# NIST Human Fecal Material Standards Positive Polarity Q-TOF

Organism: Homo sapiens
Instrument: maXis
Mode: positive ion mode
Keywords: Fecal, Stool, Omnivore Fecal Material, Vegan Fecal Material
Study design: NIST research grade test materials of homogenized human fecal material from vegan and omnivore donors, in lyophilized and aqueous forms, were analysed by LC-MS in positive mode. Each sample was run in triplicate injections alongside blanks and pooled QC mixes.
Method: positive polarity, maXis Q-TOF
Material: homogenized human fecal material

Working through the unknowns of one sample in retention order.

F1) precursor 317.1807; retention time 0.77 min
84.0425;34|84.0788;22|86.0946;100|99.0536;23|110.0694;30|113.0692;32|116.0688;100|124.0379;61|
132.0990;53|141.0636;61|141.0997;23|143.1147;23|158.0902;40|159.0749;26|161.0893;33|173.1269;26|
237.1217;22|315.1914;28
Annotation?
Likely formula C13H24N4O5 ([M+H]+, ion C13H25N4O5+).
Peak assignments: 84.0788 = C5H10N+ | 86.0946 = C5H12N+ | 99.0536 = C4H7N2O+ | 110.0694 = C5H8N3+ | 113.0692 = C5H9N2O+ | 116.0688 = C5H10NO2+ | 124.0379 = C6H6NO2+ | 141.0636 = C6H9N2O2+ | 141.0997 = C7H13N2O+ | 158.0902 = C6H12N3O2+ | 159.0749 = C6H11N2O3+ | 161.0893 = C6H13N2O3+ | 173.1269 = C8H17N2O2+ | 237.1217 = C12H17N2O3+ loss of CH8N2O2

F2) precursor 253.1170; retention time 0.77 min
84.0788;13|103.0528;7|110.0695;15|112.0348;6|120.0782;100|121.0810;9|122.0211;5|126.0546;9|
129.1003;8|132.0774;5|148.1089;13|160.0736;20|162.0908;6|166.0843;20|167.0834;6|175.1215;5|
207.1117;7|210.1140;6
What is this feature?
Tentatively Ser-phe, NC(CO)C(=O)NC(Cc1ccccc1)C(=O)O or a related isomer (C12H16N2O4, [M+H]+). Class: Carboxylic acids and derivatives.
Peak assignments: 84.0788 = C5H10N+ | 103.0528 = C8H7+ | 122.0211 = C6H4NO2+ | 126.0546 = C6H8NO2+ | 129.1003 = C6H13N2O+ | 160.0736 = C10H10NO+ loss of C2H7NO3 | 162.0908 = C10H12NO+ loss of C2H5NO3 | 166.0843 = C9H12NO2+ loss of C3H5NO2 | 175.1215 = C11H15N2+ loss of CH2O4 | 207.1117 = C11H15N2O2+ loss of CH2O2
Ranked candidates for C12H16N2O4 [M+H]+: Ser-phe, NC(CO)C(=O)NC(Cc1ccccc1)C(=O)O: 0.18 | not listed: 0.82

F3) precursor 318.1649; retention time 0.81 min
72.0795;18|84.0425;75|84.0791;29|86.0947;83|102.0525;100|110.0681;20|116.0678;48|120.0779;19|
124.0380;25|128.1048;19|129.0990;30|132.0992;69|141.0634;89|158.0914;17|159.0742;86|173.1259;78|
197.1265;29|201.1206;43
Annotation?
Likely formula C13H23N3O6 ([M+H]+, ion C13H24N3O6+). Class: Carboxylic acids and derivatives.
Peak assignments: 72.0795 = C4H10N+ | 84.0425 = C4H6NO+ | 84.0791 = C5H10N+ | 86.0947 = C5H12N+ | 124.0380 = C6H6NO2+ | 128.1048 = C7H14NO+ | 132.0992 = C6H14NO2+ | 141.0634 = C6H9N2O2+ | 158.0914 = C6H12N3O2+ | 159.0742 = C6H11N2O3+ | 173.1259 = C8H17N2O2+ | 197.1265 = C10H17N2O2+ | 201.1206 = C9H17N2O3+
Ranked candidates for C13H23N3O6 [M+H]+: Gly-Glu-Leu, CC(C)CC(NC(=O)C(CCC(=O)O)NC(=O)CN)C(=O)O: 0.11 | Gly-Glu-Ile, CCC(C)C(NC(=O)C(CCC(=O)O)NC(=O)CN)C(=O)O: 0.08 | not listed: 0.81

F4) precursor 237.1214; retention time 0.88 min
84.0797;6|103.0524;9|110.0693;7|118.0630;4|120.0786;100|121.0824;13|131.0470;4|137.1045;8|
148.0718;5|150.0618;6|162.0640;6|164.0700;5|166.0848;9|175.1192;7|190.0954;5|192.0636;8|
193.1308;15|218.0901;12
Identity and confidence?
Likely formula C12H16N2O3 ([M+H]+, ion C12H17N2O3+). Class: Carboxylic acids and derivatives.
Peak assignments: 84.0797 = C5H10N+ | 103.0524 = C8H7+ | 118.0630 = C8H8N+ | 137.1045 = C8H13N2+ | 164.0700 = C9H10NO2+ loss of C3H7NO | 166.0848 = C9H12NO2+ loss of C3H5NO | 192.0636 = C10H10NO3+ loss of C2H7N | 193.1308 = C11H17N2O+ loss of CO2
Ranked candidates for C12H16N2O3 [M+H]+: beta-Ala-Phe, NCCC(=O)NC(Cc1ccccc1)C(=O)O: 0.21 | Ala-phe, CC(N)C(=O)NC(Cc1ccccc1)C(=O)O: 0.07 | 2-(ethylcarbamoylamino)-3-phenylpropanoic acid, CCNC(=O)NC(Cc1ccccc1)C(=O)O: 0.04 | not listed: 0.68

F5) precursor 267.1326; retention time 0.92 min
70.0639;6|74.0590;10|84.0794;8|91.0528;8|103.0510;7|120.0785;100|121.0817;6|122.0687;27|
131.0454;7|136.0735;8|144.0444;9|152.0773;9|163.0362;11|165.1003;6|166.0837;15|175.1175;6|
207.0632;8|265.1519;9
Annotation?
Tentatively H-Thr-Phe-OH, CC(O)C(N)C(=O)NC(Cc1ccccc1)C(=O)O or a related isomer (C13H18N2O4, [M+H]+). Class: Carboxylic acids and derivatives.
Peak assignments: 70.0639 = C4H8N+ | 74.0590 = C3H8NO+ | 84.0794 = C5H10N+ | 91.0528 = C7H7+ | 136.0735 = C8H10NO+ | 163.0362 = C9H7O3+ | 165.1003 = C9H13N2O+ | 166.0837 = C9H12NO2+ | 207.0632 = C11H11O4+ loss of C2H8N2
Ranked candidates for C13H18N2O4 [M+H]+: H-Thr-Phe-OH, CC(O)C(N)C(=O)NC(Cc1ccccc1)C(=O)O: 0.23 | not listed: 0.77

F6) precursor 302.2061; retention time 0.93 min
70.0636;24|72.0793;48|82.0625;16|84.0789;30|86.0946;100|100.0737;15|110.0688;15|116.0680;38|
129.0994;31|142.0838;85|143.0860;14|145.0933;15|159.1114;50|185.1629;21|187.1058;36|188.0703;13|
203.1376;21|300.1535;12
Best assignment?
Tentative composition C14H28N3O4+.
Peak assignments: 70.0636 = C4H8N+ | 72.0793 = C4H10N+ | 84.0789 = C5H10N+ | 86.0946 = C5H12N+ | 100.0737 = C5H10NO+ | 110.0688 = C5H8N3+ | 142.0838 = C7H12NO2+ | 159.1114 = C7H15N2O2+ | 185.1629 = C10H21N2O+ | 187.1058 = C8H15N2O3+ | 203.1376 = C9H19N2O3+ loss of C5H9NO
Ranked candidates for C14H27N3O4 [M+H]+: Leu-Val-Ala, CC(C)CC(N)C(=O)NC(C(=O)NC(C)C(=O)O)C(C)C: 0.14 | Val-Leu-Ala, CC(C)CC(NC(=O)C(N)C(C)C)C(=O)NC(C)C(=O)O: 0.06 | Val-Ile-Ala, CCC(C)C(NC(=O)C(N)C(C)C)C(=O)NC(C)C(=O)O: 0.06 | Val-Ala-Ile, CCC(C)C(NC(=O)C(C)NC(=O)C(N)C(C)C)C(=O)O: 0.04 | Ile-Val-Ala, CCC(C)C(N)C(=O)NC(C(=O)NC(C)C(=O)O)C(C)C: 0.03 | not listed: 0.67

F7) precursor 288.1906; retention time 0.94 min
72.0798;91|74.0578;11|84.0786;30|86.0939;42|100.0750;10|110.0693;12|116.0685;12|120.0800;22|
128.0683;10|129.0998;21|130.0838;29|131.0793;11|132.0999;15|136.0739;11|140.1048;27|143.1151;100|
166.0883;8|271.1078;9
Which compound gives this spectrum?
Tentative composition C13H26N3O4+.
Peak assignments: 72.0798 = C4H10N+ | 84.0786 = C5H10N+ | 100.0750 = C5H10NO+ | 110.0693 = C5H8N3+ | 116.0685 = C5H10NO2+ | 128.0683 = C6H10NO2+ | 129.0998 = C6H13N2O+ | 130.0838 = C6H12NO2+ | 131.0793 = C5H11N2O2+ | 132.0999 = C6H14NO2+ | 136.0739 = C8H10NO+ | 140.1048 = C8H14NO+ | 143.1151 = C7H15N2O+
Ranked candidates for C13H25N3O4 [M+H]+: Gly-Ile-Val, CCC(C)C(NC(=O)CN)C(=O)NC(C(=O)O)C(C)C: 0.15 | Gly-Leu-Val, CC(C)CC(NC(=O)CN)C(=O)NC(C(=O)O)C(C)C: 0.08 | Leu-Gly-Val, CC(C)CC(N)C(=O)NCC(=O)NC(C(=O)O)C(C)C: 0.05 | Gly-Val-Ile, CCC(C)C(NC(=O)C(NC(=O)CN)C(C)C)C(=O)O: 0.03 | not listed: 0.69

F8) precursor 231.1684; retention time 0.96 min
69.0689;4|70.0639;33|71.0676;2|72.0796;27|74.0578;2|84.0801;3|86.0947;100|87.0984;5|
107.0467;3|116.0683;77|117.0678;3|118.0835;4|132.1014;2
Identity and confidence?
Tentatively H-Ile-Val-OH, CCC(C)C(N)C(=O)NC(C(=O)O)C(C)C or a related isomer (C11H22N2O3, [M+H]+). Class: Carboxylic acids and derivatives.
Peak assignments: 69.0689 = C5H9+ | 70.0639 = C4H8N+ | 72.0796 = C4H10N+ | 86.0947 = C5H12N+ | 116.0683 = C5H10NO2+
Ranked candidates for C11H22N2O3 [M+H]+: H-Ile-Val-OH, CCC(C)C(N)C(=O)NC(C(=O)O)C(C)C: 0.11 | Leucylvaline, CC(C)CC(N)C(=O)NC(C(=O)O)C(C)C: 0.09 | not listed: 0.80

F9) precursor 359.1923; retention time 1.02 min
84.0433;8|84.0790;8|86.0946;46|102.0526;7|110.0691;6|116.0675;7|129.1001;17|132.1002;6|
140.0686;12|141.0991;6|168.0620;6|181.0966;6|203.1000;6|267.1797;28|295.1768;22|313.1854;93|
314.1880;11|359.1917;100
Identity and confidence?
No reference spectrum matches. No confident formula. Mass differences fit CH2O2 to 313.1854. Fragments with one fitting formula: 102.0526 C4H8NO2+, 86.0946 C5H12N+, 84.0790 C5H10N+, 84.0433 C4H6NO+. Possible markers: 86.0946 (leucine or isoleucine immonium).

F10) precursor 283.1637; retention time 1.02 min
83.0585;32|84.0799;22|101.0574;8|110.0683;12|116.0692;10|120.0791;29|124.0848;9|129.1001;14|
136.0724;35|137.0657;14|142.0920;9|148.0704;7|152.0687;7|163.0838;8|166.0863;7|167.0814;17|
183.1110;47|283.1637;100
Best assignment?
Tentative composition C14H23N2O4+. This scan alone may not settle the call.
Peak assignments: 83.0585 = C4H7N2+ | 84.0799 = C5H10N+ | 101.0574 = C5H9O2+ | 116.0692 = C5H10NO2+ | 129.1001 = C6H13N2O+ | 152.0687 = C8H10NO2+ | 163.0838 = C9H11N2O+ | 183.1110 = C9H15N2O2+ | 283.1637 = C14H23N2O4+ precursor

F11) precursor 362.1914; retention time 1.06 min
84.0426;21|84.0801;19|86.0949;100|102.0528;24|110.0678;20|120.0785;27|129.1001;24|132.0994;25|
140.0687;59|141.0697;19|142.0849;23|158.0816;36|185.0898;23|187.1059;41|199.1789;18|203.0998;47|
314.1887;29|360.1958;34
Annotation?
Likely formula C15H27N3O7 ([M+H]+, ion C15H28N3O7+).
Peak assignments: 84.0426 = C4H6NO+ | 84.0801 = C5H10N+ | 86.0949 = C5H12N+ | 102.0528 = C4H8NO2+ | 129.1001 = C6H13N2O+ | 132.0994 = C6H14NO2+ | 140.0687 = C7H10NO2+ | 142.0849 = C7H12NO2+ | 185.0898 = C8H13N2O3+ | 187.1059 = C8H15N2O3+ | 199.1789 = C11H23N2O+ | 203.0998 = C8H15N2O4+

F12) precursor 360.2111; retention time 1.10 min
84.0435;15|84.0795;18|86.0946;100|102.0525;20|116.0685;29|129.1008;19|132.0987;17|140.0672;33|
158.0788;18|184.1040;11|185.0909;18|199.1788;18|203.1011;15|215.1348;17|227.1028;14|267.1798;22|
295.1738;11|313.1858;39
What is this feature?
Likely formula C16H29N3O6 ([M+H]+, ion C16H30N3O6+).
Peak assignments: 84.0435 = C4H6NO+ | 84.0795 = C5H10N+ | 86.0946 = C5H12N+ | 102.0525 = C4H8NO2+ | 116.0685 = C5H10NO2+ | 129.1008 = C6H13N2O+ | 158.0788 = C7H12NO3+ | 185.0909 = C8H13N2O3+ | 199.1788 = C11H23N2O+ | 203.1011 = C8H15N2O4+

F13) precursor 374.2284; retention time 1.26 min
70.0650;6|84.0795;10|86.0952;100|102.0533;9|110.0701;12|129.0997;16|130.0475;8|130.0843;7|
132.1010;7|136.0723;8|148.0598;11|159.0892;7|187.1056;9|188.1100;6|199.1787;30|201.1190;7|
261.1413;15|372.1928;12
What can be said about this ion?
Likely formula C17H31N3O6 ([M+H]+, ion C17H32N3O6+).
Peak assignments: 70.0650 = C4H8N+ | 84.0795 = C5H10N+ | 86.0952 = C5H12N+ | 102.0533 = C4H8NO2+ | 110.0701 = C5H8N3+ | 129.0997 = C6H13N2O+ | 130.0475 = C5H8NO3+ | 130.0843 = C6H12NO2+ | 132.1010 = C6H14NO2+ | 148.0598 = C5H10NO4+ | 159.0892 = C10H11N2+ | 187.1056 = C8H15N2O3+ | 199.1787 = C11H23N2O+ | 261.1413 = C11H21N2O5+
Ranked candidates for C17H31N3O6 [M+H]+: Leu-Leu-Glu, CC(C)CC(N)C(=O)NC(CC(C)C)C(=O)NC(CCC(=O)O)C(=O)O: 0.09 | Ile-Ile-Glu, CCC(C)C(N)C(=O)NC(C(=O)NC(CCC(=O)O)C(=O)O)C(C)CC: 0.05 | not listed: 0.86

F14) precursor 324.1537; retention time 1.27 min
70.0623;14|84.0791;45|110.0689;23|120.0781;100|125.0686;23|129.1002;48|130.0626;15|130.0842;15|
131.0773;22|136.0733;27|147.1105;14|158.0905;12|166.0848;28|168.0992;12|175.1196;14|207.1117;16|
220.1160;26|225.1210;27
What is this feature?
Tentatively Ser-Ala-Phe, CC(NC(=O)C(N)CO)C(=O)NC(Cc1ccccc1)C(=O)O or a related isomer (C15H21N3O5, [M+H]+). This scan alone may not settle the call.
Peak assignments: 84.0791 = C5H10N+ | 110.0689 = C5H8N3+ | 125.0686 = C6H9N2O+ | 129.1002 = C6H13N2O+ | 130.0626 = C9H8N+ | 130.0842 = C6H12NO2+ | 136.0733 = C8H10NO+ | 147.1105 = C6H15N2O2+ | 158.0905 = C6H12N3O2+ | 166.0848 = C9H12NO2+ | 168.0992 = C9H14NO2+ | 207.1117 = C11H15N2O2+ | 220.1160 = C9H18NO5+ | 225.1210 = C11H17N2O3+ loss of C4H5NO2
Ranked candidates for C15H21N3O5 [M+H]+: Ser-Ala-Phe, CC(NC(=O)C(N)CO)C(=O)NC(Cc1ccccc1)C(=O)O: 0.11 | Ala-Ser-Phe, CC(N)C(=O)NC(CO)C(=O)NC(Cc1ccccc1)C(=O)O: 0.05 | not listed: 0.84

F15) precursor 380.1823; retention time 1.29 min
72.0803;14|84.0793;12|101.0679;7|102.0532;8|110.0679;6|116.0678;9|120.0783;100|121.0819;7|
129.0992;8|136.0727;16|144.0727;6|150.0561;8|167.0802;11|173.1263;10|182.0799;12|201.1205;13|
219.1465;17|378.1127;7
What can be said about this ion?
Likely formula C18H25N3O6 ([M+H]+, ion C18H26N3O6+).
Peak assignments: 72.0803 = C4H10N+ | 84.0793 = C5H10N+ | 102.0532 = C4H8NO2+ | 167.0802 = C8H11N2O2+ | 173.1263 = C8H17N2O2+ | 182.0799 = C9H12NO3+ | 201.1205 = C9H17N2O3+ | 219.1465 = C13H19N2O+
Ranked candidates for C18H25N3O6 [M+H]+: Val-Phe-Asp, CC(C)C(N)C(=O)NC(Cc1ccccc1)C(=O)NC(CC(=O)O)C(=O)O: 0.20 | not listed: 0.80

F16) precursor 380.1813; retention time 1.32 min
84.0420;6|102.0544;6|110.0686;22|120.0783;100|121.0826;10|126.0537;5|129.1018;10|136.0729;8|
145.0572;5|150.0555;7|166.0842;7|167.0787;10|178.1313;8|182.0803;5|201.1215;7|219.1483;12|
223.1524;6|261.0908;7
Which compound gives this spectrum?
Likely formula C18H25N3O6 ([M+H]+, ion C18H26N3O6+).
Peak assignments: 102.0544 = C4H8NO2+ | 126.0537 = C6H8NO2+ | 129.1018 = C6H13N2O+ | 136.0729 = C8H10NO+ | 166.0842 = C9H12NO2+ | 167.0787 = C8H11N2O2+ | 178.1313 = C10H16N3+ | 182.0803 = C9H12NO3+ | 201.1215 = C9H17N2O3+ | 219.1483 = C13H19N2O+
Ranked candidates for C18H25N3O6 [M+H]+: Val-Phe-Asp, CC(C)C(N)C(=O)NC(Cc1ccccc1)C(=O)NC(CC(=O)O)C(=O)O: 0.14 | not listed: 0.86

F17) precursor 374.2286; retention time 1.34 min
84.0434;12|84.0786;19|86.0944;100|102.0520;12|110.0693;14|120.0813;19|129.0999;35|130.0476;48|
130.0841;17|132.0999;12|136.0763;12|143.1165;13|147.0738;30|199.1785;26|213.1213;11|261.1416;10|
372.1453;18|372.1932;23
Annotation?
Tentative composition C17H32N3O6+.
Peak assignments: 84.0434 = C4H6NO+ | 84.0786 = C5H10N+ | 86.0944 = C5H12N+ | 110.0693 = C5H8N3+ | 129.0999 = C6H13N2O+ | 130.0476 = C5H8NO3+ | 130.0841 = C6H12NO2+ | 132.0999 = C6H14NO2+ | 143.1165 = C7H15N2O+ | 147.0738 = C5H11N2O3+ | 199.1785 = C11H23N2O+ | 213.1213 = C10H17N2O3+ | 261.1416 = C11H21N2O5+
Ranked candidates for C17H31N3O6 [M+H]+: Leu-Leu-Glu, CC(C)CC(N)C(=O)NC(CC(C)C)C(=O)NC(CCC(=O)O)C(=O)O: 0.22 | Ile-Ile-Glu, CCC(C)C(N)C(=O)NC(C(=O)NC(CCC(=O)O)C(=O)O)C(C)CC: 0.09 | Ile-Leu-Glu, CCC(C)C(N)C(=O)NC(CC(C)C)C(=O)NC(CCC(=O)O)C(=O)O: 0.06 | Leu-Glu-Ile, CCC(C)C(NC(=O)C(CCC(=O)O)NC(=O)C(N)CC(C)C)C(=O)O: 0.06 | Ile-Glu-Ile, CCC(C)C(N)C(=O)NC(CCC(=O)O)C(=O)NC(C(=O)O)C(C)CC: 0.05 | not listed: 0.52

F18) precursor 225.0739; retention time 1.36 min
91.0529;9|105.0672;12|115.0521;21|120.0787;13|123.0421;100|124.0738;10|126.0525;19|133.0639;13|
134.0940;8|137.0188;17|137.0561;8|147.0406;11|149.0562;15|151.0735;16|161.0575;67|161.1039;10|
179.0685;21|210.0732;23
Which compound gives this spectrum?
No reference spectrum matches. No confident formula. Mass differences fit CH2O2 to 179.0685, CH2O2 + H2O to 161.0575, C2H2O3 to 151.0735.

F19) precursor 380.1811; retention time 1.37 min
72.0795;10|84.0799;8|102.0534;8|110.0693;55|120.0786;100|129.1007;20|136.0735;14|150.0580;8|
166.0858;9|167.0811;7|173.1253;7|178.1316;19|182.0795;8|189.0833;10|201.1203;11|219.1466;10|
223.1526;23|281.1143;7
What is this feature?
Likely formula C18H25N3O6 ([M+H]+, ion C18H26N3O6+).
Peak assignments: 72.0795 = C4H10N+ | 84.0799 = C5H10N+ | 102.0534 = C4H8NO2+ | 110.0693 = C5H8N3+ | 129.1007 = C6H13N2O+ | 136.0735 = C8H10NO+ | 166.0858 = C9H12NO2+ | 167.0811 = C8H11N2O2+ | 173.1253 = C8H17N2O2+ | 178.1316 = C10H16N3+ | 182.0795 = C9H12NO3+ | 201.1203 = C9H17N2O3+ | 219.1466 = C13H19N2O+
Ranked candidates for C18H25N3O6 [M+H]+: Val-Phe-Asp, CC(C)C(N)C(=O)NC(Cc1ccccc1)C(=O)NC(CC(=O)O)C(=O)O: 0.20 | not listed: 0.80

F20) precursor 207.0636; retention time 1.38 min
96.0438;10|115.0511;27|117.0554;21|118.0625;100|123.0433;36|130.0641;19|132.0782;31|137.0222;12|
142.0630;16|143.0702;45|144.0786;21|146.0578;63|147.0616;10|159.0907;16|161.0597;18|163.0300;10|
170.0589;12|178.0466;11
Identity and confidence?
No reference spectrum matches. No confident formula. Fragments with one fitting formula: 130.0641 C9H8N+. Possible markers: 130.0641 (indole methylene).

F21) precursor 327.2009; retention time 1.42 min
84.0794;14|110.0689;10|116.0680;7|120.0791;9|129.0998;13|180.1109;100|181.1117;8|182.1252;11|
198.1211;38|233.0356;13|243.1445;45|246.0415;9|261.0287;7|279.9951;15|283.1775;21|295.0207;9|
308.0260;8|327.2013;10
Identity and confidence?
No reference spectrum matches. No confident formula. Fragments with one fitting formula: 84.0794 C5H10N+.

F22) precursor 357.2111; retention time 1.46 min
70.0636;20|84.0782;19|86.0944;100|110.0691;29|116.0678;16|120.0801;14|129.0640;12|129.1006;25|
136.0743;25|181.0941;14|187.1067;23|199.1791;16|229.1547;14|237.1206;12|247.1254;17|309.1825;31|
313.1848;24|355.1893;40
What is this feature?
Tentative composition C16H29N4O5+. The call may need more than this one scan.
Peak assignments: 70.0636 = C4H8N+ | 86.0944 = C5H12N+ | 110.0691 = C5H8N3+ | 129.0640 = C5H9N2O2+ | 129.1006 = C6H13N2O+ | 136.0743 = C8H10NO+ | 181.0941 = C9H13N2O2+ | 187.1067 = C8H15N2O3+ | 199.1791 = C11H23N2O+ | 237.1206 = C12H17N2O3+ | 247.1254 = C10H19N2O5+ | 313.1848 = C14H25N4O4+ loss of C2H4O

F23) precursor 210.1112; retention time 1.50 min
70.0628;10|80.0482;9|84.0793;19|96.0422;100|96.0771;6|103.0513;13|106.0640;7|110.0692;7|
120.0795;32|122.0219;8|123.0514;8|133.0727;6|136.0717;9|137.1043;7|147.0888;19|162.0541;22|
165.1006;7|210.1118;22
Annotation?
Tentative composition C11H16NO3+.
Peak assignments: 80.0482 = C5H6N+ | 84.0793 = C5H10N+ | 96.0422 = C5H6NO+ | 106.0640 = C7H8N+ | 122.0219 = C6H4NO2+ loss of C5H12O | 162.0541 = C9H8NO2+ loss of C2H8O | 210.1118 = C11H16NO3+ precursor

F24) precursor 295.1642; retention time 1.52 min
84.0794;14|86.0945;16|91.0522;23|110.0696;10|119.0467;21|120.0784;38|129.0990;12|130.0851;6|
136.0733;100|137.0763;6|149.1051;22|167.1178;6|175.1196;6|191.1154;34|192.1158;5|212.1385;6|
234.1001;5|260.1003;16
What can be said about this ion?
[M+H]+ of C15H22N2O4; probably H-Tyr-Leu-OH, CC(C)CC(NC(=O)C(N)Cc1ccc(O)cc1)C(=O)O or a near isomer. Class: Carboxylic acids and derivatives.
Peak assignments: 84.0794 = C5H10N+ | 86.0945 = C5H12N+ | 91.0522 = C7H7+ | 119.0467 = C8H7O+ | 130.0851 = C6H12NO2+ | 136.0733 = C8H10NO+ | 149.1051 = C9H13N2+ | 191.1154 = C11H15N2O+

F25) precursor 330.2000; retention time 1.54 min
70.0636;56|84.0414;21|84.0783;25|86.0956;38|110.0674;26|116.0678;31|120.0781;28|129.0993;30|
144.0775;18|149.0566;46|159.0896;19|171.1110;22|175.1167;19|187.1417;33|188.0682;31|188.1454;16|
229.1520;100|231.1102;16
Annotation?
Tentative composition C15H28N3O5+.
Peak assignments: 70.0636 = C4H8N+ | 86.0956 = C5H12N+ | 159.0896 = C10H11N2+ | 171.1110 = C8H15N2O2+ | 187.1417 = C9H19N2O2+ | 229.1520 = C11H21N2O3+ | 231.1102 = C13H15N2O2+ loss of C2H13NO3
Ranked candidates for C15H27N3O5 [M+H]+: Thr-Pro-Ile, CCC(C)C(NC(=O)C1CCCN1C(=O)C(N)C(C)O)C(=O)O: 0.22 | Thr-Leu-Pro, CC(C)CC(NC(=O)C(N)C(C)O)C(=O)N1CCCC1C(=O)O: 0.06 | Thr-Ile-Pro, CCC(C)C(NC(=O)C(N)C(C)O)C(=O)N1CCCC1C(=O)O: 0.06 | Leu-Thr-Pro, CC(C)CC(N)C(=O)NC(C(=O)N1CCCC1C(=O)O)C(C)O: 0.06 | Ile-Thr-Pro, CCC(C)C(N)C(=O)NC(C(=O)N1CCCC1C(=O)O)C(C)O: 0.04 | not listed: 0.56
